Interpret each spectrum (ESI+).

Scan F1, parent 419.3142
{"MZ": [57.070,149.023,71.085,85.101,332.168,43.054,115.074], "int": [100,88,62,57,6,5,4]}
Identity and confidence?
C26H43O4+; most likely C26H42O4 as [M+H]+. No structure assigned. Confidence 0.97. It comes off at 10.4 min.
Assigned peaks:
- 149.023 C8H5O3+
- 85.101 C6H13+
- 71.085 C5H11+
- 57.070 C4H9+
- 43.054 C3H7+
Possible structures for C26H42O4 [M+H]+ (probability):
- 30% Diisononyl phthalate, CC(C)CCCCCCOC(=O)c1ccccc1C(=O)OCCCCCCC(C)C
- 5% Bis(3,5,5-trimethylhexyl) phthalate, CC(CCOC(=O)c1ccccc1C(=O)OCCC(C)CC(C)(C)C)CC(C)(C)C
- 3% bis(2,4-dimethylheptyl) benzene-1,2-dicarboxylate, CCCC(C)CC(C)COC(=O)c1ccccc1C(=O)OCC(C)CC(C)CCC
- 62% none of these

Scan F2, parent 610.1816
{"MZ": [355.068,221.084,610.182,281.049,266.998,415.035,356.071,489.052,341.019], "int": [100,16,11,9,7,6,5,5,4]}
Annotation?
Reads as siloxane background ion. Confidence 0.95. It comes off at 10.5 min.

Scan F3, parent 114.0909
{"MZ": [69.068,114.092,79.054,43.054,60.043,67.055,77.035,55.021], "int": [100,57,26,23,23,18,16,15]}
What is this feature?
Composition C6H12NO+; not identified further. A better scan would help confirm this. Much of the strong signal is not assigned to this ion. It comes off at 10.6 min.

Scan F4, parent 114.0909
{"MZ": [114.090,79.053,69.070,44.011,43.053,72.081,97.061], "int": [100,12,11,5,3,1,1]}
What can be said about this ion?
Composition C6H12NO+; not identified further. A better scan would help confirm this. It comes off at 10.8 min.

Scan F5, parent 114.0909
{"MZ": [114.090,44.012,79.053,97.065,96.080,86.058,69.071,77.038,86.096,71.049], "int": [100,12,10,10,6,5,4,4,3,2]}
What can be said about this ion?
Composition C6H12NO+; not identified further. A better scan would help confirm this. It comes off at 10.9 min.

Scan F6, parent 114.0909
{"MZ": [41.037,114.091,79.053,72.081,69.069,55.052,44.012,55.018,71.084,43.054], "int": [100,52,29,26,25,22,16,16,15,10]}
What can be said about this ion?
[M+H]+ of C6H11NO: Caprolactam, OC1=NCCCCC1. Confidence 0.90. It comes off at 10.9 min.
Assigned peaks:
- 114.091 precursor
- 79.053 C6H7+ (loss of H2O + NH3)
- 72.081 C4H10N+ (loss of C2H2O)
- 71.084 C5H11+ (loss of HNCO)
- 69.069 C5H9+ (loss of CH3NO)
- 55.018 C3H3O+ (loss of C3H9N)
- 44.012 CH2NO+ (loss of C5H10)
- 43.054 C3H7+ (loss of C3H5NO)
Possible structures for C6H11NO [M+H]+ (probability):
- 90% Caprolactam, OC1=NCCCCC1
- 3% Cyclohexanone oxime, ON=C1CCCCC1
- 7% none of these

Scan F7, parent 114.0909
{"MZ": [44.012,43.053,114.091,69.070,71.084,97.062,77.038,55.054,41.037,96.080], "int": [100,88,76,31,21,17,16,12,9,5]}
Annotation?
Composition C6H12NO+; not identified further. It comes off at 10.9 min.

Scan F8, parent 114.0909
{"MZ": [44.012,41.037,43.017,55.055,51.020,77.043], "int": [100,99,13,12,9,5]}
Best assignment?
Composition C6H12NO+; not identified further. It comes off at 11.0 min.

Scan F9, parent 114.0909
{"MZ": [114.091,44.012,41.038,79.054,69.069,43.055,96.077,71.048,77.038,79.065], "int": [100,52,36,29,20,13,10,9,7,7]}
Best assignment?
Composition C6H12NO+; not identified further. Class: Lactams. Confidence 1.00. It comes off at 11.0 min.
Assigned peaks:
- 114.091 precursor
- 79.054 C6H7+ (loss of H2O + NH3)
- 71.048 C4H7O+ (loss of C2H5N)
- 69.069 C5H9+ (loss of CH3NO)
- 43.055 C3H7+ (loss of C3H5NO)
- 41.038 C3H5+ (loss of C3H7NO)

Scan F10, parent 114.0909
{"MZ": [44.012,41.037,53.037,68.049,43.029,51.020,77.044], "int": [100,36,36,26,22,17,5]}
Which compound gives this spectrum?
Composition C6H12NO+; not identified further. A better scan would help confirm this. It comes off at 11.0 min.

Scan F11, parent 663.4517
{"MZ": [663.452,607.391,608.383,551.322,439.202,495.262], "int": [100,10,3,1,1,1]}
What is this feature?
Tentatively Tris(2,4-di-tert-butylphenyl)phosphate, CC(C)(C)c1ccc(OP(=O)(Oc2ccc(C(C)(C)C)cc2C(C)(C)C)Oc2ccc(C(C)(C)C)cc2C(C)(C)C)c(C(C)(C)C)c1 or a related isomer (C42H63O4P, [M+H]+). Confidence 0.66. It comes off at 11.1 min.
Assigned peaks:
- 663.452 precursor
- 607.391 C38H56O4P+ (loss of C4H8)
- 495.262 C30H40O4P+ (loss of C12H24)
- 439.202 C26H32O4P+
Possible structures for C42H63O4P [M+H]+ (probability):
- 37% Tris(2,4-di-tert-butylphenyl)phosphate, CC(C)(C)c1ccc(OP(=O)(Oc2ccc(C(C)(C)C)cc2C(C)(C)C)Oc2ccc(C(C)(C)C)cc2C(C)(C)C)c(C(C)(C)C)c1
- 9% tris(3,5-ditert-butylphenyl) phosphate, CC(C)(C)c1cc(OP(=O)(Oc2cc(C(C)(C)C)cc(C(C)(C)C)c2)Oc2cc(C(C)(C)C)cc(C(C)(C)C)c2)cc(C(C)(C)C)c1
- 5% tris(3,4-ditert-butylphenyl) phosphate, CC(C)(C)c1ccc(OP(=O)(Oc2ccc(C(C)(C)C)c(C(C)(C)C)c2)Oc2ccc(C(C)(C)C)c(C(C)(C)C)c2)cc1C(C)(C)C
- 5% tris(2,5-ditert-butylphenyl) phosphate, CC(C)(C)c1ccc(C(C)(C)C)c(OP(=O)(Oc2cc(C(C)(C)C)ccc2C(C)(C)C)Oc2cc(C(C)(C)C)ccc2C(C)(C)C)c1
- 5% tris(2,3-ditert-butylphenyl) phosphate, CC(C)(C)c1cccc(OP(=O)(Oc2cccc(C(C)(C)C)c2C(C)(C)C)Oc2cccc(C(C)(C)C)c2C(C)(C)C)c1C(C)(C)C
- 39% none of these

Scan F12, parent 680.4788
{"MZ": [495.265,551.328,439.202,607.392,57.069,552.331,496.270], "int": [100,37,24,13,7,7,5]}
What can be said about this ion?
Tentatively Tris(2,4-di-tert-butylphenyl)phosphate, CC(C)(C)c1ccc(OP(=O)(Oc2ccc(C(C)(C)C)cc2C(C)(C)C)Oc2ccc(C(C)(C)C)cc2C(C)(C)C)c(C(C)(C)C)c1 or a related isomer (C42H63O4P, [M+NH4]+). Confidence 0.61. It comes off at 11.1 min.
Assigned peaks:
- 607.392 C38H56O4P+ (loss of C4H11N)
- 551.328 C34H48O4P+ (loss of C8H19N)
- 495.265 C30H40O4P+ (loss of C12H27N)
- 439.202 C26H32O4P+
- 57.069 C4H9+
Possible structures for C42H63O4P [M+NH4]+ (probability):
- 46% Tris(2,4-di-tert-butylphenyl)phosphate, CC(C)(C)c1ccc(OP(=O)(Oc2ccc(C(C)(C)C)cc2C(C)(C)C)Oc2ccc(C(C)(C)C)cc2C(C)(C)C)c(C(C)(C)C)c1
- 3% tris(3,5-ditert-butylphenyl) phosphate, CC(C)(C)c1cc(OP(=O)(Oc2cc(C(C)(C)C)cc(C(C)(C)C)c2)Oc2cc(C(C)(C)C)cc(C(C)(C)C)c2)cc(C(C)(C)C)c1
- 51% none of these

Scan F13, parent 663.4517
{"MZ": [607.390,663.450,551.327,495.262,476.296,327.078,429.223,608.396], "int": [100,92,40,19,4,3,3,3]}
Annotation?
Likely Tris(2,4-di-tert-butylphenyl)phosphate, CC(C)(C)c1ccc(OP(=O)(Oc2ccc(C(C)(C)C)cc2C(C)(C)C)Oc2ccc(C(C)(C)C)cc2C(C)(C)C)c(C(C)(C)C)c1 (C42H63O4P, [M+H]+). Confidence 0.77. It comes off at 11.1 min.
Assigned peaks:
- 663.450 precursor
- 607.390 C38H56O4P+ (loss of C4H8)
- 551.327 C34H48O4P+ (loss of C8H16)
- 495.262 C30H40O4P+ (loss of C12H24)
Possible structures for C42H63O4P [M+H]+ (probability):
- 77% Tris(2,4-di-tert-butylphenyl)phosphate, CC(C)(C)c1ccc(OP(=O)(Oc2ccc(C(C)(C)C)cc2C(C)(C)C)Oc2ccc(C(C)(C)C)cc2C(C)(C)C)c(C(C)(C)C)c1
- 23% none of these

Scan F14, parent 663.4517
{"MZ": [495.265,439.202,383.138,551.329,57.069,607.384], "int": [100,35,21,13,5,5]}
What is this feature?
Likely Tris(2,4-di-tert-butylphenyl)phosphate, CC(C)(C)c1ccc(OP(=O)(Oc2ccc(C(C)(C)C)cc2C(C)(C)C)Oc2ccc(C(C)(C)C)cc2C(C)(C)C)c(C(C)(C)C)c1 (C42H63O4P, [M+H]+). Confidence 0.77. It comes off at 11.1 min.
Assigned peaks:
- 551.329 C34H48O4P+ (loss of C8H16)
- 495.265 C30H40O4P+ (loss of C12H24)
- 439.202 C26H32O4P+
- 383.138 C22H24O4P+
- 57.069 C4H9+
Possible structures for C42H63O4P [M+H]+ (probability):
- 77% Tris(2,4-di-tert-butylphenyl)phosphate, CC(C)(C)c1ccc(OP(=O)(Oc2ccc(C(C)(C)C)cc2C(C)(C)C)Oc2ccc(C(C)(C)C)cc2C(C)(C)C)c(C(C)(C)C)c1
- 4% tris(3,5-ditert-butylphenyl) phosphate, CC(C)(C)c1cc(OP(=O)(Oc2cc(C(C)(C)C)cc(C(C)(C)C)c2)Oc2cc(C(C)(C)C)cc(C(C)(C)C)c2)cc(C(C)(C)C)c1
- 19% none of these

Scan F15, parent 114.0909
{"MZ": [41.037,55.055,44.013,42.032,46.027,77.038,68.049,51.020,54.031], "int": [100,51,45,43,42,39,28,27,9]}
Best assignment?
Composition C6H12NO+; not identified further. A better scan would help confirm this. It comes off at 11.1 min.

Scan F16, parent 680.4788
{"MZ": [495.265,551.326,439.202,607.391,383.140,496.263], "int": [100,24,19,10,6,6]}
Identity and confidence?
Likely Tris(2,4-di-tert-butylphenyl)phosphate, CC(C)(C)c1ccc(OP(=O)(Oc2ccc(C(C)(C)C)cc2C(C)(C)C)Oc2ccc(C(C)(C)C)cc2C(C)(C)C)c(C(C)(C)C)c1 (C42H63O4P, [M+NH4]+). Confidence 0.84. It comes off at 11.1 min.
Assigned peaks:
- 607.391 C38H56O4P+ (loss of C4H11N)
- 551.326 C34H48O4P+ (loss of C8H19N)
- 495.265 C30H40O4P+ (loss of C12H27N)
- 439.202 C26H32O4P+
- 383.140 C22H24O4P+
Possible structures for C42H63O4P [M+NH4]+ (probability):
- 84% Tris(2,4-di-tert-butylphenyl)phosphate, CC(C)(C)c1ccc(OP(=O)(Oc2ccc(C(C)(C)C)cc2C(C)(C)C)Oc2ccc(C(C)(C)C)cc2C(C)(C)C)c(C(C)(C)C)c1
- 16% none of these

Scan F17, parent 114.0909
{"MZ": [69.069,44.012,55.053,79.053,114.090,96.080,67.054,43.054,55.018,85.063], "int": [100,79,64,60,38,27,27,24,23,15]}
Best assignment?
Likely Caprolactam, OC1=NCCCCC1 (C6H11NO, [M+H]+). Confidence 0.77. It comes off at 11.1 min.
Assigned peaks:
- 114.090 precursor
- 96.080 C6H10N+ (loss of H2O)
- 79.053 C6H7+ (loss of H2O + NH3)
- 69.069 C5H9+ (loss of CH3NO)
- 67.054 C5H7+ (loss of CH5NO)
- 55.018 C3H3O+ (loss of C3H9N)
- 44.012 CH2NO+ (loss of C5H10)
- 43.054 C3H7+ (loss of C3H5NO)
Possible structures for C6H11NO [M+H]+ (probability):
- 77% Caprolactam, OC1=NCCCCC1
- 9% Cyclohexanone oxime, ON=C1CCCCC1
- 14% none of these

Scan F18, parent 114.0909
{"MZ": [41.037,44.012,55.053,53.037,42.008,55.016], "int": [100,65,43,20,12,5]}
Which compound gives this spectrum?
Composition C6H12NO+; not identified further. Much of the strong signal is not assigned to this ion. It comes off at 11.2 min.

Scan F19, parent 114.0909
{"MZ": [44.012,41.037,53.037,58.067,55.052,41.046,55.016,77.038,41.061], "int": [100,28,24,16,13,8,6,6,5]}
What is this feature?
Likely Caprolactam, OC1=NCCCCC1 (C6H11NO, [M+H]+). Confidence 0.83. It comes off at 11.3 min.
Assigned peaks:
- 53.037 C4H5+ (loss of C2H7NO)
- 44.012 CH2NO+ (loss of C5H10)
Possible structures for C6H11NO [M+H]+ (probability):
- 83% Caprolactam, OC1=NCCCCC1
- 5% hex-5-enamide, C=CCCCC(N)=O
- 12% none of these

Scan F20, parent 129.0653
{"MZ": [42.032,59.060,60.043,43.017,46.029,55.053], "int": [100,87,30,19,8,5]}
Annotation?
Composition C5H9N2O2+; not identified further. Confidence 1.00. It comes off at 11.3 min.
Assigned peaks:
- 60.043 C2H6NO+ (loss of C3H3NO)
- 59.060 C2H7N2+ (loss of C3H2O2)
- 55.053 C4H7+ (loss of CH2N2O2)
- 46.029 CH4NO+ (loss of C4H5NO)
- 43.017 C2H3O+ (loss of C3H6N2O)

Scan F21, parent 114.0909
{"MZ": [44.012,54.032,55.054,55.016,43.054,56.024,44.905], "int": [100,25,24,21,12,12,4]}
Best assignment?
Tentatively Caprolactam, OC1=NCCCCC1 (C6H11NO, [M+H]+). Confidence 0.62. It comes off at 11.4 min.
Assigned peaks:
- 55.054 C4H7+ (loss of C2H5NO)
- 44.012 CH2NO+ (loss of C5H10)
- 43.054 C3H7+ (loss of C3H5NO)
Possible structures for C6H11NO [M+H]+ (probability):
- 62% Caprolactam, OC1=NCCCCC1
- 3% 6-methylpiperidin-2-one, CC1CCCC(=O)N1
- 35% none of these

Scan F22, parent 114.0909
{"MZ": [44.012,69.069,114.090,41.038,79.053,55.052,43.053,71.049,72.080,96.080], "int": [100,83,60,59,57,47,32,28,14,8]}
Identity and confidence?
[M+H]+ of C6H11NO: Caprolactam, OC1=NCCCCC1. Class: Lactams. Confidence 0.93. It comes off at 11.4 min.
Assigned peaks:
- 114.090 precursor
- 96.080 C6H10N+ (loss of H2O)
- 79.053 C6H7+ (loss of H2O + NH3)
- 72.080 C4H10N+ (loss of C2H2O)
- 71.049 C4H7O+ (loss of C2H5N)
- 69.069 C5H9+ (loss of CH3NO)
- 43.053 C3H7+ (loss of C3H5NO)
- 41.038 C3H5+ (loss of C3H7NO)
Possible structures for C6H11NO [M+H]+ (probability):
- 93% Caprolactam, OC1=NCCCCC1
- 3% Cyclohexanone oxime, ON=C1CCCCC1
- 4% none of these

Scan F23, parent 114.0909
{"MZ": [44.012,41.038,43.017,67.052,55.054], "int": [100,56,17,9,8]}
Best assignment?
Tentatively Caprolactam, OC1=NCCCCC1 or a related isomer (C6H11NO, [M+H]+). Confidence 0.60. It comes off at 11.4 min.
Assigned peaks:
- 55.054 C4H7+ (loss of C2H5NO)
- 44.012 CH2NO+ (loss of C5H10)
- 43.017 C2H3O+ (loss of C4H9N)
- 41.038 C3H5+ (loss of C3H7NO)
Possible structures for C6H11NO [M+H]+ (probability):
- 28% Caprolactam, OC1=NCCCCC1
- 3% hex-2-enamide, CCCC=CC(N)=O
- 69% none of these

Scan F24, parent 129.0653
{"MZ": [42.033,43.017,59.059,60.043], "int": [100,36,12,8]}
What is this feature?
Tentative composition C5H9N2O2+. Confidence 0.51. It comes off at 11.4 min.
Assigned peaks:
- 43.017 C2H3O+ (loss of C3H6N2O)
- 42.033 C2H4N+ (loss of C3H5NO2)
Possible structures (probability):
- 9% CC(=O)NCC(N)C(=O)O as [M+H-H2O]+
- 4% N-(2-oxoazetidin-3-yl)acetamide, CC(=O)NC1CNC1=O as [M+H]+
- 87% none of these

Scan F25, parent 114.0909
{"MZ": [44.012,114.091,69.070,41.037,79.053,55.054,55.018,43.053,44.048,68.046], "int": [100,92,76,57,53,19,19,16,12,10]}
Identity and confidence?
Composition C6H12NO+; not identified further. Confidence 1.00. It comes off at 11.5 min.
Assigned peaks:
- 114.091 precursor
- 79.053 C6H7+ (loss of H2O + NH3)
- 69.070 C5H9+ (loss of CH3NO)
- 55.054 C4H7+ (loss of C2H5NO)
- 55.018 C3H3O+ (loss of C3H9N)
- 43.053 C3H7+ (loss of C3H5NO)
- 41.037 C3H5+ (loss of C3H7NO)

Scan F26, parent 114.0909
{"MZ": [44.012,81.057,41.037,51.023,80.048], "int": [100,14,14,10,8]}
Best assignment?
Composition C6H12NO+; not identified further. It comes off at 11.5 min.

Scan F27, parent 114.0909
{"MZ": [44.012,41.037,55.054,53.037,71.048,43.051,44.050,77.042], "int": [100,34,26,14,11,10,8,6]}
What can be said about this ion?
Composition C6H12NO+; not identified further. It comes off at 11.5 min.

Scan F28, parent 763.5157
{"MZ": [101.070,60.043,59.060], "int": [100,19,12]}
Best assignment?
By mass alone: 101.070 C4H9N2O+, 60.043 C2H6NO+, 59.060 C2H7N2+. It comes off at 11.5 min.

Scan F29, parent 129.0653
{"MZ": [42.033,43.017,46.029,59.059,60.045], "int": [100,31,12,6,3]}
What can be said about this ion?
Tentative composition C5H9N2O2+. Confidence 0.51. It comes off at 11.5 min.
Assigned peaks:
- 46.029 CH4NO+ (loss of C4H5NO)
- 43.017 C2H3O+ (loss of C3H6N2O)
- 42.033 C2H4N+ (loss of C3H5NO2)
Possible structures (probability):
- 9% CC(=O)NCC(N)C(=O)O as [M+H-H2O]+
- 4% N-(2-oxoazetidin-3-yl)acetamide, CC(=O)NC1CNC1=O as [M+H]+
- 87% none of these

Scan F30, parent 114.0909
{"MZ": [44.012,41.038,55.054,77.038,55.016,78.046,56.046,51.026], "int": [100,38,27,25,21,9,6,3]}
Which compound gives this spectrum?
Likely Caprolactam, OC1=NCCCCC1 (C6H11NO, [M+H]+). Confidence 0.83. It comes off at 11.6 min.
Assigned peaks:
- 55.054 C4H7+ (loss of C2H5NO)
- 44.012 CH2NO+ (loss of C5H10)
- 41.038 C3H5+ (loss of C3H7NO)
Possible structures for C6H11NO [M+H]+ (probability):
- 83% Caprolactam, OC1=NCCCCC1
- 5% hex-5-enamide, C=CCCCC(N)=O
- 12% none of these

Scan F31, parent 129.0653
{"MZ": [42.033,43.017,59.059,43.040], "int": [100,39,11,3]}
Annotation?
Tentative composition C5H9N2O2+. Confidence 0.51. It comes off at 11.6 min.
Assigned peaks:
- 43.017 C2H3O+ (loss of C3H6N2O)
- 42.033 C2H4N+ (loss of C3H5NO2)
Possible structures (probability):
- 9% CC(=O)NCC(N)C(=O)O as [M+H-H2O]+
- 4% N-(2-oxoazetidin-3-yl)acetamide, CC(=O)NC1CNC1=O as [M+H]+
- 87% none of these

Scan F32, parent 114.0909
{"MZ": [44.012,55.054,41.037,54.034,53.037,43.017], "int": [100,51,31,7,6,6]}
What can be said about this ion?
Likely Caprolactam, OC1=NCCCCC1 (C6H11NO, [M+H]+). Class: Lactams. Confidence 0.83. It comes off at 11.7 min.
Assigned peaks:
- 55.054 C4H7+ (loss of C2H5NO)
- 54.034 C3H4N+ (loss of C3H8O)
- 44.012 CH2NO+ (loss of C5H10)
- 43.017 C2H3O+ (loss of C4H9N)
Possible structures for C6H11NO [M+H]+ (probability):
- 83% Caprolactam, OC1=NCCCCC1
- 5% hex-5-enamide, C=CCCCC(N)=O
- 12% none of these

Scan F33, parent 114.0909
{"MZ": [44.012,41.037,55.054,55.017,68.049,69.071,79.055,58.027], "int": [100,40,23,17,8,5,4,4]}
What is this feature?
Likely Caprolactam, OC1=NCCCCC1 (C6H11NO, [M+H]+). Confidence 0.82. It comes off at 11.8 min.
Assigned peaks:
- 69.071 C5H9+ (loss of CH3NO)
- 68.049 C4H6N+ (loss of C2H6O)
- 55.054 C4H7+ (loss of C2H5NO)
- 55.017 C3H3O+ (loss of C3H9N)
- 44.012 CH2NO+ (loss of C5H10)
Possible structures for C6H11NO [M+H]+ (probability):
- 82% Caprolactam, OC1=NCCCCC1
- 5% hex-5-enamide, C=CCCCC(N)=O
- 13% none of these

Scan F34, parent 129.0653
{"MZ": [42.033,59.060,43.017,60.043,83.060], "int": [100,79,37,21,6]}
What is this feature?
Composition C5H9N2O2+; not identified further. It comes off at 11.8 min.

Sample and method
Source: Penicillium atrosanguineum
Instrument: 6545 Q-TOF LC/MS
Preparation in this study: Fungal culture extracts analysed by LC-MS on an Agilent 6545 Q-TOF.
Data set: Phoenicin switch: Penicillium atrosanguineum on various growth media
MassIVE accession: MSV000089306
